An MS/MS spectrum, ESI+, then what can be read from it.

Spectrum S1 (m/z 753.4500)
337.2676:98 339.2838:59 361.2716:303[C23H37O3+] 363.2860:112 392.2907:150 611.5323:81 612.5500:53 613.5540:124 682.4266:92 753.4514:999[C38H62N6NaO8+ (precursor)]
Call: Ion C38H62N6NaO8+, likely [M+Na]+ of C38H62N6O8; structure open. This ion alone may not settle the call. It comes off at 7.3 min.

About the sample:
Organism or sample type: Homo sapiens
Instrument: maXis
Material: sputum
Clinical group: cystic fibrosis
Extract: ethyl acetate and methanol
Method: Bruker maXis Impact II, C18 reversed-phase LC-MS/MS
Title: Longitudinal CF Sputum Samples
Accession: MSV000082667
